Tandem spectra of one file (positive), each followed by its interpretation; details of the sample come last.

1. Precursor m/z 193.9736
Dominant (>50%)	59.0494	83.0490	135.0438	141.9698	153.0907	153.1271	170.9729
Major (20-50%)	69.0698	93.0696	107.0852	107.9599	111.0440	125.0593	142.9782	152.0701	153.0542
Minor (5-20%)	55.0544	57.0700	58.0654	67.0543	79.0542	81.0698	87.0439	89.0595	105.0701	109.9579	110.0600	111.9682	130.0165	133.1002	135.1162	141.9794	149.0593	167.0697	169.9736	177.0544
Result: No formula scored well. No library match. Observed at 46 s.

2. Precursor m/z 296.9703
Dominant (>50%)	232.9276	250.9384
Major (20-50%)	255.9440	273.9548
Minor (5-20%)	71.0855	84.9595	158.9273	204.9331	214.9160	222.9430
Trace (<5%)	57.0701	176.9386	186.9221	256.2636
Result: Likely inorganic or metal-containing ion. Observed at 54 s.

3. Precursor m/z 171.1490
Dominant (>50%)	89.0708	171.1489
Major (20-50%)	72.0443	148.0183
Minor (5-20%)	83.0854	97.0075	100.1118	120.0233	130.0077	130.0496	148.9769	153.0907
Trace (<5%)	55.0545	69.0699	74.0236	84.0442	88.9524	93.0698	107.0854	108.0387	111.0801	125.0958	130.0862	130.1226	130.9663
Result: C9H19N2O+; most likely C9H18N2O as [M+H]+. No structure assigned. Observed at 58 s.
Possible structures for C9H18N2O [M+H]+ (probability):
  3-Cyclohexyl-1,1-dimethylurea, CN(C)C(=O)NC1CCCCC1 0.41
  not listed 0.59
Peaks:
  171.1489 precursor
  130.1226 C7H16NO+ loss of C2H3N
  125.0958 C8H13O+ loss of CH6N2
  111.0801 C7H11O+ loss of C2H8N2
  107.0854 C8H11+ loss of CH8N2O
  100.1118 C6H14N+ loss of C3H5NO
  93.0698 C7H9+ loss of C2H10N2O
  89.0708 C3H9N2O+ loss of C6H10
  84.0442 C4H6NO+ loss of C5H13N
  83.0854 C6H11+ loss of C3H8N2O
  72.0443 C3H6NO+ loss of C6H13N
  69.0699 C5H9+ loss of C4H10N2O
  55.0545 C4H7+ loss of C5H12N2O

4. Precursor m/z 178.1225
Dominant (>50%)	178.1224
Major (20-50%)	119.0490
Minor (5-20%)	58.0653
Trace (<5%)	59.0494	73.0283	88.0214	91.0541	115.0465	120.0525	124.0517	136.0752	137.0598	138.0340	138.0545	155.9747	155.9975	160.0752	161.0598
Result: Composition C11H16NO+; not identified further. This scan alone may not settle the call. Observed at 60 s.
Possible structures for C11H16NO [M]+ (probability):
  (2-formylphenyl)methyl-trimethylazanium, C[N+](C)(C)Cc1ccccc1C=O 0.17
  trimethyl(phenacyl)azanium, C[N+](C)(C)CC(=O)c1ccccc1 0.04
  (3-formylphenyl)methyl-trimethylazanium, C[N+](C)(C)Cc1cccc(C=O)c1 0.04
  not listed 0.75
Peaks:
  178.1224 precursor
  136.0752 C8H10NO+ loss of C3H6
  119.0490 C8H7O+ loss of C3H9N
  91.0541 C7H7+ loss of C4H9NO
  59.0494 C3H7O+ loss of C8H9N
  58.0653 C3H8N+ loss of C8H8O

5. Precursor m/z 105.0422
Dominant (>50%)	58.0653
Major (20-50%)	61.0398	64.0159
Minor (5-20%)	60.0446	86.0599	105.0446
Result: Low-mass fragments fit 60.0446 C2H6NO+. No formula scored well. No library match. Observed at 55 s.

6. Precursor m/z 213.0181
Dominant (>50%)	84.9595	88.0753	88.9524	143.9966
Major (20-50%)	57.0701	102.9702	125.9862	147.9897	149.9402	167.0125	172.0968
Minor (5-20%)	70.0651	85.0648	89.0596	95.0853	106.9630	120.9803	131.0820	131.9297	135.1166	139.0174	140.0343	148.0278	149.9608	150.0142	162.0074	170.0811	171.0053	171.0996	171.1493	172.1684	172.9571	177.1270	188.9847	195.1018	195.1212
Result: Likely calcium adduct ion: CaC6H9N2O4+. Observed at 58 s.

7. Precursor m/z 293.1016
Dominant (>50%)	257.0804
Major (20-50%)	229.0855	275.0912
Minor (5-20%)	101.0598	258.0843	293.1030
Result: Likely Altenuene, COc1cc(O)c2c(c1)C1=CC(O)C(O)CC1(C)OC2=O (C15H16O6, [M+H]+). Observed at 52 s.
Possible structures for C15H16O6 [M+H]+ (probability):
  Altenuene, COc1cc(O)c2c(c1)C1=CC(O)C(O)CC1(C)OC2=O 0.80
  not listed 0.20
Peaks:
  293.1030 precursor
  275.0912 C15H15O5+ loss of H2O
  257.0804 C15H13O4+ loss of 2 H2O
  229.0855 C14H13O3+ loss of CH2O2 + H2O
  101.0598 C5H9O2+ loss of C10H8O4

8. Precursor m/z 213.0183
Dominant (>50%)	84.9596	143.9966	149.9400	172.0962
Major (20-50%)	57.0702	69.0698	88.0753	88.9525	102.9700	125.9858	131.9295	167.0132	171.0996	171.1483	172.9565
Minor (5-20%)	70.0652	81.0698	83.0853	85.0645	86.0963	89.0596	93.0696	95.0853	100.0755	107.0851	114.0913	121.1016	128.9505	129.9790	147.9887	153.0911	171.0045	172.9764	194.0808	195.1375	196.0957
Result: Likely calcium adduct ion: CaC6H9N2O4+. Observed at 45 s.

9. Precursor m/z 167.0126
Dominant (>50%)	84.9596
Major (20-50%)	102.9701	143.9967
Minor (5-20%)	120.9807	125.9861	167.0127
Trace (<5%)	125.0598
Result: Likely inorganic or metal-containing ion. Observed at 57 s.

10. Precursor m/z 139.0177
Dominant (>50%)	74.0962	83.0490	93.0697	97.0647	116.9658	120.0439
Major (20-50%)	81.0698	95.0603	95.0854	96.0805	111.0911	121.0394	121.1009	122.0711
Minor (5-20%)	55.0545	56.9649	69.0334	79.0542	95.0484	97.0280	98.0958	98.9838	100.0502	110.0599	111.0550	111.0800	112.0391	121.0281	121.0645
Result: Low-mass fragments fit 55.0545 C4H7+. No formula scored well. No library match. Observed at 56 s.

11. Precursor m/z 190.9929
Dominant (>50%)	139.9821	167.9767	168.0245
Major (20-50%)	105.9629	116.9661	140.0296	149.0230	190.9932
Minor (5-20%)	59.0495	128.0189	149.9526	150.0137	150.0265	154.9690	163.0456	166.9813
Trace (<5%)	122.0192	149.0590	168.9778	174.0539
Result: Likely inorganic or metal-containing ion. Observed at 55 s.

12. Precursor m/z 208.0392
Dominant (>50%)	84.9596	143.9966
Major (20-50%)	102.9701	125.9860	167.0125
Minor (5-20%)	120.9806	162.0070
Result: Likely calcium adduct ion: CaC7H10N3O2+. Observed at 48 s.

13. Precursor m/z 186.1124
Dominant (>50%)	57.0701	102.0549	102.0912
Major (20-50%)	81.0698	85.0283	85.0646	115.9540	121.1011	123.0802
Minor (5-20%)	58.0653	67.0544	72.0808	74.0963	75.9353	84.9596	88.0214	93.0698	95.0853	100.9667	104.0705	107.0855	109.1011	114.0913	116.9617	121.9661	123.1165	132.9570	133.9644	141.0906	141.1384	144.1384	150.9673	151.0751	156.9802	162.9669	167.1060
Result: C9H16NO3+; most likely C9H15NO3 as [M+H]+. No structure assigned. Observed at 54 s.
Peaks:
  151.0751 C9H11O2+ loss of H2O + NH3
  141.0906 C8H13O2+ loss of CH3NO
  123.0802 C8H11O+ loss of CH5NO2
  114.0913 C6H12NO+ loss of C3H4O2
  109.1011 C8H13+ loss of CH3NO3
  107.0855 C8H11+ loss of CH5NO3
  104.0705 C4H10NO2+ loss of C5H6O
  102.0912 C5H12NO+ loss of C4H4O2
  102.0549 C4H8NO2+ loss of C5H8O
  95.0853 C7H11+ loss of C2H5NO3
  93.0698 C7H9+ loss of C2H7NO3
  85.0646 C5H9O+ loss of C4H7NO2
  85.0283 C4H5O2+ loss of C5H11NO
  81.0698 C6H9+ loss of C3H7NO3
  74.0963 C4H12N+ loss of C5H4O3
  72.0808 C4H10N+ loss of C5H6O3
  67.0544 C5H7+ loss of C4H9NO3
  58.0653 C3H8N+ loss of C6H8O3
  57.0701 C4H9+ loss of C5H7NO3

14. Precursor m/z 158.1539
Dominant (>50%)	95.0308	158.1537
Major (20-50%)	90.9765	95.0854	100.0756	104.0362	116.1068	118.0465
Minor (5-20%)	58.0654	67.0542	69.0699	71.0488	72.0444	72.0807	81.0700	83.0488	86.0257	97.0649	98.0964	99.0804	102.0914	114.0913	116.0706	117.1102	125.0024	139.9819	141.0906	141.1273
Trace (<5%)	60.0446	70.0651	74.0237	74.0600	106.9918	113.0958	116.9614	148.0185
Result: C9H20NO+; most likely C9H19NO as [M+H]+. No structure assigned. Observed at 53 s.

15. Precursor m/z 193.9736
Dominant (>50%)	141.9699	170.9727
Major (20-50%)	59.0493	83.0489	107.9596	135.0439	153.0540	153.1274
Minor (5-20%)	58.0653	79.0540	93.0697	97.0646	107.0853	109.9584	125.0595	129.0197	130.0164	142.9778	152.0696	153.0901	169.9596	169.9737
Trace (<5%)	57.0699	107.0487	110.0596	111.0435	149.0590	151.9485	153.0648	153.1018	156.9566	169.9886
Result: No formula scored well. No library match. Observed at 56 s.

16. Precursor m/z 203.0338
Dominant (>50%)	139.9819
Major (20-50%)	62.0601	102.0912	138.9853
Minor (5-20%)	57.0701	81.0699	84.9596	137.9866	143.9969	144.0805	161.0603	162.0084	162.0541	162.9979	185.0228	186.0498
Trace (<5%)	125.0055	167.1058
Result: Tentative composition C11H7O4+. Another ion of the same compound would help confirm this. Some main peaks are unassigned, so the spectrum may be mixed. Observed at 51 s.

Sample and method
Mass spectrometer: Q Exactive
Sample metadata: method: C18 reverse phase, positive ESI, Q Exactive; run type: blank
Project: Chemical and Genetic Fungal Diversity
MassIVE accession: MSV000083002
